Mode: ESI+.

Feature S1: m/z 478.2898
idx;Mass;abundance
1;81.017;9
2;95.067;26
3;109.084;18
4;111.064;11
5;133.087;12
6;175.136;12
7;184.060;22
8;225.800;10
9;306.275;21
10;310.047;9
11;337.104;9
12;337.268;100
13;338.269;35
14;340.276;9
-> The ion is C23H45NO7P+. This scan alone may not settle the call. Observed at 383 s.

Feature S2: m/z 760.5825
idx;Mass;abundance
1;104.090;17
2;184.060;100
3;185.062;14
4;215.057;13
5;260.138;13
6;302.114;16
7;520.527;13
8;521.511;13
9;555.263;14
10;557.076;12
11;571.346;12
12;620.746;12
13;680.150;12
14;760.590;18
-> Tentative composition C42H83NO8P+. Some main peaks are unassigned, so the spectrum may be mixed. Observed at 431 s.

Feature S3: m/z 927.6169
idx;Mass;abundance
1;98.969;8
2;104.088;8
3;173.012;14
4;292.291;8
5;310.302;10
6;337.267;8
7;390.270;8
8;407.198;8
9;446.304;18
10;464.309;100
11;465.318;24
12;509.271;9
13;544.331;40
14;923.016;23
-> Tentatively the lipid LPE O-18:2 (C23H46NO6P, [2M+H]+). Another ion of the same compound would help confirm this. Observed at 423 s.

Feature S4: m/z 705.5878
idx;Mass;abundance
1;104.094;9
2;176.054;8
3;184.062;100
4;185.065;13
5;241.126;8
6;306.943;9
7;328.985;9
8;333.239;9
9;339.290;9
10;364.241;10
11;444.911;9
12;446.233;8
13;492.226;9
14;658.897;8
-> The ion is C39H82N2O6P+. This scan alone may not settle the call. Observed at 429 s.

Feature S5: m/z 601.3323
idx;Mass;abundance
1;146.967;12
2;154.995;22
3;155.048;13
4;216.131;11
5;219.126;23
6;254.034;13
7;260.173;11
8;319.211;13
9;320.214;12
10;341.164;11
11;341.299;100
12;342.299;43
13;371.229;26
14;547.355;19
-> Tentatively the lipid LPI 18:0 (C27H53O12P, [M+H]+). This scan alone may not settle the call. Observed at 439 s.

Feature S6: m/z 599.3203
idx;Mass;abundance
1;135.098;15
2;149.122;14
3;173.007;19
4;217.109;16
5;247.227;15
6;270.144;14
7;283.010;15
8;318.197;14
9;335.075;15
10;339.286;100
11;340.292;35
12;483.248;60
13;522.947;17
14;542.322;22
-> Tentative composition C27H52O12P+. This scan alone may not settle the call. Observed at 396 s.

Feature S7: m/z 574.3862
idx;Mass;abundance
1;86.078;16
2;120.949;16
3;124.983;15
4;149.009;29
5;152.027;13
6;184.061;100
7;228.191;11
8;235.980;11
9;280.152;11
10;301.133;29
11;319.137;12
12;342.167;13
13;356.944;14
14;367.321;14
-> Tentative composition C30H57NO7P+. This scan alone may not settle the call. Observed at 441 s.

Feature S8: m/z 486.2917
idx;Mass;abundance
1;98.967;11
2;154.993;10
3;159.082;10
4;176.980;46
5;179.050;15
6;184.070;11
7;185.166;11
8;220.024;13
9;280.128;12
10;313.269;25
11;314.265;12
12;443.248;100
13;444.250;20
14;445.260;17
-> Tentative composition C23H46NNaO6P+. This scan alone may not settle the call. Observed at 421 s.

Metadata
Organism or sample type: Homo sapiens
Instrument: maXis
Study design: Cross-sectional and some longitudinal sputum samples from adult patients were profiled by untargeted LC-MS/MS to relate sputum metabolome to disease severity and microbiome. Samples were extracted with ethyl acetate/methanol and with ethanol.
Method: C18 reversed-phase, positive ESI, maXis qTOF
Material: sputum
Project: Cross Sectional CF Sputum Samples
